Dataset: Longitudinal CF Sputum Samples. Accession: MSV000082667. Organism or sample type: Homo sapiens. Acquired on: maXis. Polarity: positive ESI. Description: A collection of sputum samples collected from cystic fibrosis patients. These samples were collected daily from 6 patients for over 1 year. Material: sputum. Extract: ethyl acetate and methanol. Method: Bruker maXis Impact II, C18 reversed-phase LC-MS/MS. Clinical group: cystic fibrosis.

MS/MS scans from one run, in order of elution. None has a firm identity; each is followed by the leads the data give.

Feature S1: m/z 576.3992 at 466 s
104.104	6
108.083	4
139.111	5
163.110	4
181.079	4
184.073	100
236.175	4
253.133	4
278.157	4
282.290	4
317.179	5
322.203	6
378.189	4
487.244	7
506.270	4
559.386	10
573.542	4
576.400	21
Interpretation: A weak lead: LPC 22:2, C30H58NO7P, [M+H]+. Confidence 0.58.
Peaks: 576.400 = C30H59NO7P+ (precursor); 139.111 = C9H15O+

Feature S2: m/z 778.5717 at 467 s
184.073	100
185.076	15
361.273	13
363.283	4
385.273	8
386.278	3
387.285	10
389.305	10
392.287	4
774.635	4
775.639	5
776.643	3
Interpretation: Best ion formula, uncertain: C45H81NO7P+. Confidence 0.76.
Peaks: 389.305 = C25H41O3+; 385.273 = C25H37O3+; 361.273 = C23H37O3+

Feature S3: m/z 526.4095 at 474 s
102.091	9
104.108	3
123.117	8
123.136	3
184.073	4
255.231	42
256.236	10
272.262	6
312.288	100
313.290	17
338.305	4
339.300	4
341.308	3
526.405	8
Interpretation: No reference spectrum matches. Candidate ion formulas, none certain: C30H56NO6+ (score 0.65, explains 56%). Under C30H56NO6+: assigned ions: 312.288 C19H38NO2+, 255.231 C16H31O2+, 123.117 C9H15+, 102.091 C5H12NO+.

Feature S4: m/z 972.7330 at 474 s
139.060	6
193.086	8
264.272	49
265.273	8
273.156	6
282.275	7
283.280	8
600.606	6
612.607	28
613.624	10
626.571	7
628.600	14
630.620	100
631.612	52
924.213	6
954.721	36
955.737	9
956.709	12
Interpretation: The ion is C54H102NO13+. A better scan would help confirm this.

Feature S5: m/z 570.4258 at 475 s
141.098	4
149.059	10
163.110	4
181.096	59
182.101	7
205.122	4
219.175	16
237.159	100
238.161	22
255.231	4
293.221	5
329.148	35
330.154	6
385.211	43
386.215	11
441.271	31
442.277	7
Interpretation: Best ion formula, uncertain: C34H56N3O4+. This ion alone may not settle the call. Confidence 0.87.
Peaks: 385.211 = C22H29N2O4+; 329.148 = C18H21N2O4+; 293.221 = C17H29N2O2+; 237.159 = C13H21N2O2+; 181.096 = C9H13N2O2+; 149.059 = C9H9O2+

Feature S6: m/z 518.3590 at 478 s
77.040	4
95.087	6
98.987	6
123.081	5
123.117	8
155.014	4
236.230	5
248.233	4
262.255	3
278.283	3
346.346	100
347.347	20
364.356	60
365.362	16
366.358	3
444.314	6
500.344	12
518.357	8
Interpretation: A weak lead: LPE O-22:3, C27H52NO6P, [M+H]+. A better scan would help confirm this. Confidence 0.69.
Peaks: 518.357 = C27H53NO6P+ (precursor); 364.356 = C24H46NO+; 346.346 = C24H44N+; 123.117 = C9H15+

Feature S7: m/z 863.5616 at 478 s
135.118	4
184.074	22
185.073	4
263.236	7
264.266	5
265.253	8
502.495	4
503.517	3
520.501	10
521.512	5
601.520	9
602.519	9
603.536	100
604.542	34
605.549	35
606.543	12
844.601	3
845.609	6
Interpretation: Best ion formula, uncertain: C45H84O13P+. A better scan would help confirm this.

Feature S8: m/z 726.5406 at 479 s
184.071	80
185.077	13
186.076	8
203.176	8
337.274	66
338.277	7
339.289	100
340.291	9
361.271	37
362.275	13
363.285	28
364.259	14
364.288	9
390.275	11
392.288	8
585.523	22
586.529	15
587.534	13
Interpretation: Best ion formula, uncertain: C41H77NO7P+. Class: Glycerophospholipids. Confidence 0.79.
Peaks: 586.529 = C35H73NO3P+; 585.523 = C39H69O3+; 390.275 = C20H41NO4P+; 364.259 = C18H39NO4P+; 361.271 = C23H37O3+; 339.289 = C21H39O3+; 337.274 = C21H37O3+

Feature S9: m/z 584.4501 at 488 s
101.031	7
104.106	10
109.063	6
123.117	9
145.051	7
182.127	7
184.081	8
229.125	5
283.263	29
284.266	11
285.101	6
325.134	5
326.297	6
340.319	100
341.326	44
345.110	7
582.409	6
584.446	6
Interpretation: Best ion formula, uncertain: C33H62NO7+. Confidence 0.57.
Peaks: 584.446 = C33H62NO7+ (precursor); 340.319 = C21H42NO2+; 123.117 = C9H15+; 104.106 = C5H14NO+

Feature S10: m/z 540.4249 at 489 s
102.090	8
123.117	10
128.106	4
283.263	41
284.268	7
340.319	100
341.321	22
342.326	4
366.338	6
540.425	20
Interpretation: Ion C31H58NO6+, likely [M+H]+ of C31H57NO6; structure open. Class: Fatty Acyls. Confidence 0.81.
Peaks: 540.425 = C31H58NO6+ (precursor); 340.319 = C21H42NO2+; 283.263 = C18H35O2+; 123.117 = C9H15+; 102.090 = C5H12NO+
Possible structures for C31H57NO6 [M+H]+ (probability): 0.23 CCCCCCCCCCCCCCCC(=O)OCCN1C(C)(C)CC(OC(=O)CCC(=O)O)CC1(C)C (in silico); 0.77 none of these

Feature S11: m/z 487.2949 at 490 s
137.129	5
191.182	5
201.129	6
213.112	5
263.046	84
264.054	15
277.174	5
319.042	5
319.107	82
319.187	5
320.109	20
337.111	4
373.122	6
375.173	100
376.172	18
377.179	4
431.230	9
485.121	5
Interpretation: Best ion formula, uncertain: C29H44O4P+. A better scan would help confirm this. Confidence 0.80.
Peaks: 319.107 = C17H20O4P+; 264.054 = C13H13O4P+•; 263.046 = C13H12O4P+

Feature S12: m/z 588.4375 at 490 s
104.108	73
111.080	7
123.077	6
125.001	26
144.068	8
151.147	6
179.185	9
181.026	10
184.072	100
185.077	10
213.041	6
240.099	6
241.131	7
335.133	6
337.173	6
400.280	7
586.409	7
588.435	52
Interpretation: Likely the lipid LPC 24:1 or its isomer PC O-24:1 (C32H64NO7P, [M+H-H2O]+). Confidence 0.74.
Peaks: 588.435 = C32H63NO6P+ (precursor); 400.280 = C18H43NO6P+; 240.099 = C8H19NO5P+; 181.026 = C5H10O5P+; 151.147 = C11H19+; 111.080 = C7H11O+; 104.108 = C5H14NO+

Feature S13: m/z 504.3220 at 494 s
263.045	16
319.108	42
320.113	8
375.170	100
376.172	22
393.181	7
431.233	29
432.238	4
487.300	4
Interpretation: Tentatively CC(C)(C)c1cc2c(c(C(C)(C)C)c1)OP(=O)(O)Oc1c(cc(C(C)(C)C)cc1C(C)(C)C)C2 (C29H43O4P, [M+NH4]+). Confidence 0.60.
Peaks: 431.233 = C25H36O4P+ (C4H11N lost); 375.170 = C21H28O4P+; 319.108 = C17H20O4P+; 263.045 = C13H12O4P+
Possible structures for C29H43O4P [M+NH4]+ (probability): 0.60 CC(C)(C)c1cc2c(c(C(C)(C)C)c1)OP(=O)(O)Oc1c(cc(C(C)(C)C)cc1C(C)(C)C)C2; 0.40 none of these

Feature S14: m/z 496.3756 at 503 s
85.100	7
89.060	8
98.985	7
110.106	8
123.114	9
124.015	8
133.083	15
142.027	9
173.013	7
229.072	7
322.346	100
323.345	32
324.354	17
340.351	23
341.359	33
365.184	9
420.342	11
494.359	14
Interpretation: The ion is C25H55NO6P+. A better scan would help confirm this.

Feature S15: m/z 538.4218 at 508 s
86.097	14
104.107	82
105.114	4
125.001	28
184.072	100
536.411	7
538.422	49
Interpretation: A weak lead: LPC O-20:0, C28H60NO6P, [M+H]+. A better scan would help confirm this. Confidence 0.54.
Peaks: 538.422 = C28H61NO6P+ (precursor); 104.107 = C5H14NO+

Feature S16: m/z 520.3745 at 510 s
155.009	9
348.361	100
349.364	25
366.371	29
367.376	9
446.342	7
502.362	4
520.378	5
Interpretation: Likely the lipid LPE O-22:2 (C27H54NO6P, [M+H]+). Confidence 0.89.
Peaks: 520.378 = C27H55NO6P+ (precursor); 366.371 = C24H48NO+; 348.361 = C24H46N+; 155.009 = C3H8O5P+

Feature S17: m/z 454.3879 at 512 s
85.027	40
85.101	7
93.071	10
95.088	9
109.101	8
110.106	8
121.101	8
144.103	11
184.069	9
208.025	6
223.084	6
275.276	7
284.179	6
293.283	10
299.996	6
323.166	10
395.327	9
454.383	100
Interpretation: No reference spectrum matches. No formula scored well. Small ions: 121.101 C9H13+, 109.101 C8H13+, 85.101 C6H13+.

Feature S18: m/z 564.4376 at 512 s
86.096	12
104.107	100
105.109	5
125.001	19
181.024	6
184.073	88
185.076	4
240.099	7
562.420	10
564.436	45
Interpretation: A weak lead: LPC O-22:1, C30H62NO6P, [M+H]+. Confidence 0.94.
Peaks: 564.436 = C30H63NO6P+ (precursor); 240.099 = C8H19NO5P+; 181.024 = C5H10O5P+; 104.107 = C5H14NO+; 86.096 = C5H12N+

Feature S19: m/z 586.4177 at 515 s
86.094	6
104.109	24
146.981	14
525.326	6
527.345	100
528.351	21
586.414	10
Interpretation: Likely the lipid LPC O-22:1 (C30H62NO6P, [M+Na]+). Confidence 0.76.
Peaks: 586.414 = C30H62NNaO6P+ (precursor); 527.345 = C27H53NaO6P+ (C3H9N lost); 146.981 = C2H5NaO4P+

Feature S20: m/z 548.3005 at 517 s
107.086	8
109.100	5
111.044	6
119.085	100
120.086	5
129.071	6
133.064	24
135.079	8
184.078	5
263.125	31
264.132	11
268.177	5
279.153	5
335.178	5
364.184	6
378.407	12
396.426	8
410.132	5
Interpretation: Best ion formula, uncertain: C34H38N5O2+. Confidence 0.57.
Peaks: 335.178 = C26H23+; 268.177 = C12H22N5O2+; 135.079 = C9H11O+; 133.064 = C9H9O+; 119.085 = C9H11+; 111.044 = C6H7O2+; 109.100 = C8H13+; 107.086 = C8H11+

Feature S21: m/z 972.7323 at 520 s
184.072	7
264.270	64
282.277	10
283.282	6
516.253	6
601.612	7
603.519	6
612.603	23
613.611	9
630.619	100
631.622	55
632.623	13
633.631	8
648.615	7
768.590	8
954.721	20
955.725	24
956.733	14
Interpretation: The ion is C54H102NO13+.

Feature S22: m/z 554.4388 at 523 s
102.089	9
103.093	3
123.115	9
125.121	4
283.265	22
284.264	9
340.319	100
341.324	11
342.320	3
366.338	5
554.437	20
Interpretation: The ion is C32H60NO6+. Class: Fatty Acyls. A better scan would help confirm this. Confidence 0.91.
Peaks: 554.437 = C32H60NO6+ (precursor); 340.319 = C21H42NO2+

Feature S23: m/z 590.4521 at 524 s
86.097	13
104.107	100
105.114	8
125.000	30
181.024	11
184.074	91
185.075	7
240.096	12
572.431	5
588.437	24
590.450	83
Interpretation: Best ion formula, uncertain: C32H65NO6P+. A better scan would help confirm this.

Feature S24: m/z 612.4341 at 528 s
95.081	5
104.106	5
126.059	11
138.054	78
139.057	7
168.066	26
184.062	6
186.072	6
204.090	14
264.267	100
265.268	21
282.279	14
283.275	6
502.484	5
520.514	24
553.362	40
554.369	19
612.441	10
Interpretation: A weak lead: LPC O-24:2, C32H64NO6P, [M+Na]+. This ion alone may not settle the call. Confidence 0.85.
Peaks: 612.441 = C32H64NNaO6P+ (precursor); 553.362 = C29H55NaO6P+ (C3H9N lost); 264.267 = C18H34N+; 138.054 = C7H8NO2+; 104.106 = C5H14NO+

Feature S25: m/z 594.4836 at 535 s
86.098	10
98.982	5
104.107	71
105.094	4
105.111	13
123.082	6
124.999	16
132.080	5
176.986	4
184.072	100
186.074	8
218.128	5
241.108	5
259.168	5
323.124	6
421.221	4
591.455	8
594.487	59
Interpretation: A weak lead: LPC O-24:0, C32H68NO6P, [M+H]+. A better scan would help confirm this. Confidence 0.69.
Peaks: 594.487 = C32H69NO6P+ (precursor); 259.168 = C17H23O2+; 132.080 = C9H10N+; 124.999 = C2H6O4P+; 104.107 = C5H14NO+
